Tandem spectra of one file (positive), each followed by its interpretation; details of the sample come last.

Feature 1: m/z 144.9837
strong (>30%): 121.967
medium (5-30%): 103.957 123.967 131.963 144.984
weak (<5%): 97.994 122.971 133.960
Reads as chromium adduct ion (CrC2H7NO3+). A better scan would help confirm this. It comes off at 342 s.

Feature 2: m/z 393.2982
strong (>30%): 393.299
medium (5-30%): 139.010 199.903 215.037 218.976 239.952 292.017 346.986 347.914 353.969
Composition C22H42NaO4+; not identified further. Another ion of the same compound would help confirm this. It comes off at 333 s.

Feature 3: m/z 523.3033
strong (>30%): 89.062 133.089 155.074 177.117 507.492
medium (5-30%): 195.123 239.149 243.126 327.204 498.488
Ion formula probably C30H44NaO6+. A better scan would help confirm this. Some main peaks are unassigned, so the spectrum may be mixed. It comes off at 288 s.

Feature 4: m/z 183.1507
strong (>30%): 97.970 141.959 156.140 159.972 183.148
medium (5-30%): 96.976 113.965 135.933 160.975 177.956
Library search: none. Formula: undetermined. Mass differences fit HCN to 156.140. It comes off at 288 s.

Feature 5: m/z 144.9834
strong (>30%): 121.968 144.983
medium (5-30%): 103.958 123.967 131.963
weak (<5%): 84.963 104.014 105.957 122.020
Reads as inorganic or metal-containing ion. It comes off at 348 s.

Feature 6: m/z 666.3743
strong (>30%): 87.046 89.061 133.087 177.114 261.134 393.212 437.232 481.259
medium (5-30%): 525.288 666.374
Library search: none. Formula: undetermined. It comes off at 306 s.

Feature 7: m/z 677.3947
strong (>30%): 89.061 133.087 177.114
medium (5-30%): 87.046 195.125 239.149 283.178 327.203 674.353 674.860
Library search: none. Formula: undetermined. It comes off at 308 s.

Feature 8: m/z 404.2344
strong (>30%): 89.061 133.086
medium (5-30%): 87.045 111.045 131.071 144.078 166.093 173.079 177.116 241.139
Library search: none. Formula: undetermined. It comes off at 282 s.

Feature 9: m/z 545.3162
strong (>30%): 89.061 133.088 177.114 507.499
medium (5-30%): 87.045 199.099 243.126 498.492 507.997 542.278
Ion formula probably C24H49O13+. A better scan would help confirm this. It comes off at 290 s.

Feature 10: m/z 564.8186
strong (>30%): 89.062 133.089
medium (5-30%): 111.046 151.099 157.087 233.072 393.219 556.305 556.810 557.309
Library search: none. Formula: undetermined. It comes off at 291 s.

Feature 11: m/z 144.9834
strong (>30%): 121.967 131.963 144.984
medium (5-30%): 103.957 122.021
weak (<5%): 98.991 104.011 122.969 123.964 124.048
Reads as chromium adduct ion (CrC2H7NO3+). It comes off at 335 s.

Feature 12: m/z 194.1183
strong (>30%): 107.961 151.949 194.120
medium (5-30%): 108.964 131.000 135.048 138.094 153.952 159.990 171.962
Ion formula probably C11H16NO2+. A better scan would help confirm this. Some main peaks are unassigned, so the spectrum may be mixed. It comes off at 348 s.

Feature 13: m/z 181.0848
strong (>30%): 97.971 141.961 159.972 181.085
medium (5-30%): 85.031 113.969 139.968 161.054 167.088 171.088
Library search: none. Formula: undetermined. It comes off at 355 s.

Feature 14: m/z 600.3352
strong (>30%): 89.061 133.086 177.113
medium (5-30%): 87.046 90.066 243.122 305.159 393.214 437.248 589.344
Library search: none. Formula: undetermined. It comes off at 297 s.

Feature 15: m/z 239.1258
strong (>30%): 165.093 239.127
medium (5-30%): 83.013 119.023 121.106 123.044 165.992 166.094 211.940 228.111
Ion formula probably C11H20NaO4+. The call may need more than this one scan. It comes off at 280 s.

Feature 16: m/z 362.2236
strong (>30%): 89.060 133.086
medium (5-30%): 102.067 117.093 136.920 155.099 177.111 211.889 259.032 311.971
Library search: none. Formula: undetermined. It comes off at 280 s.

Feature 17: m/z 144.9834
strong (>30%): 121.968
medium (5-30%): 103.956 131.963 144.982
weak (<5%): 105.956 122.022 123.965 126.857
Reads as chromium adduct ion (CrC2H7NO3+). It comes off at 346 s.

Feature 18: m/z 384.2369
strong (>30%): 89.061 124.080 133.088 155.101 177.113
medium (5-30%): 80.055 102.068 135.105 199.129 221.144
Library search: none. Formula: undetermined. It comes off at 284 s.

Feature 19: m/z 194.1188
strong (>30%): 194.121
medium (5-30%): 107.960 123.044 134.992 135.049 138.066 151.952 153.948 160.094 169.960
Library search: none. Formula: undetermined. It comes off at 333 s.

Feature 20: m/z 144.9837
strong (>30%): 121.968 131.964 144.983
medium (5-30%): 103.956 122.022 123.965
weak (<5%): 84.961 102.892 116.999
Reads as chromium adduct ion (CrC2H7NO3+). A better scan would help confirm this. It comes off at 345 s.

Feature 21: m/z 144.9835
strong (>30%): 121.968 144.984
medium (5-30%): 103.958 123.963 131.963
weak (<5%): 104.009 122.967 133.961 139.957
Reads as chromium adduct ion (CrC2H7NO3+). It comes off at 349 s.

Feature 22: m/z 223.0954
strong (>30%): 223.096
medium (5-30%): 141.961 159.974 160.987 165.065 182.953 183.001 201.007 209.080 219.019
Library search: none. Formula: undetermined. It comes off at 357 s.

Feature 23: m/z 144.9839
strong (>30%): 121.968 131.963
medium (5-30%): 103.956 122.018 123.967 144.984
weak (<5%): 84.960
Reads as chromium adduct ion (CrC2H7NO3+). A better scan would help confirm this. It comes off at 339 s.

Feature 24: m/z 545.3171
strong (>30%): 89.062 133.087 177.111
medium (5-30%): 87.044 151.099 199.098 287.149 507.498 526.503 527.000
Ion formula probably C24H49O13+. A better scan would help confirm this. It comes off at 291 s.

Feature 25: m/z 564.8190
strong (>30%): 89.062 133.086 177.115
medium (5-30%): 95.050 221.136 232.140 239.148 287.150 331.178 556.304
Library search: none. Formula: undetermined. It comes off at 293 s.

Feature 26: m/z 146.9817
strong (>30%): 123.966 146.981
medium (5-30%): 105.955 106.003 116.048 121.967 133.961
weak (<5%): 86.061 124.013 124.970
Reads as inorganic or metal-containing ion. It comes off at 345 s.

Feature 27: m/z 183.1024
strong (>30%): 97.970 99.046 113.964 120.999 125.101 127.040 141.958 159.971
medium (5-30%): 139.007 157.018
Composition C10H15O3+; not identified further. A better scan would help confirm this. Some main peaks are unassigned, so the spectrum may be mixed. It comes off at 357 s.

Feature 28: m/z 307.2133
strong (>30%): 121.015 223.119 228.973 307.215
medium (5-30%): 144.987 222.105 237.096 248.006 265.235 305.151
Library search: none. Formula: undetermined. It comes off at 333 s.

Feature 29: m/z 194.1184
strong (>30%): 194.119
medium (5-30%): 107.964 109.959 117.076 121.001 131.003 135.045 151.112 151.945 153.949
Ion formula probably C11H16NO2+. A better scan would help confirm this. It comes off at 341 s.

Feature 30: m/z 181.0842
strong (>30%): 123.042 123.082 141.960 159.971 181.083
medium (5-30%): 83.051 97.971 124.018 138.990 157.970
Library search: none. Formula: undetermined. It comes off at 353 s.

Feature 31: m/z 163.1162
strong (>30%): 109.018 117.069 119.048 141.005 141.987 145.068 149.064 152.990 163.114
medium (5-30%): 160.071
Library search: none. Formula: undetermined. It comes off at 328 s.

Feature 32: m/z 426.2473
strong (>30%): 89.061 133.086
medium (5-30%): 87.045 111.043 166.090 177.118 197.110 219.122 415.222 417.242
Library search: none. Formula: undetermined. It comes off at 288 s.

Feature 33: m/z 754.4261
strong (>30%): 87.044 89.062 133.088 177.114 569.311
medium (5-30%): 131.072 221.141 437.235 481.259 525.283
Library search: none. Formula: undetermined. It comes off at 317 s.

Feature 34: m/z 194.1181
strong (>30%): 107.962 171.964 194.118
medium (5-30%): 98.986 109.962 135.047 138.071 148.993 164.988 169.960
Ion formula probably C11H16NO2+. A better scan would help confirm this. Some main peaks are unassigned, so the spectrum may be mixed. It comes off at 345 s.

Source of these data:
Organism: Mus musculus
Instrument: maXis 4G
Preparation in this study: Plasma extracted with 100% methanol, lyophilized, resuspended in 50:50 methanol:water; undiluted and 10x dilution injected; LC-MS/MS on maXis 4G qTOF.
Extract: methanol
Material: portal vein blood plasma
Setting: specific-pathogen-free
Dose: 10x dilution
Title: GF vs SPF murine portal peripheral blood
Tags: blood, mouse, bile acids, portal, peripheral, SPF
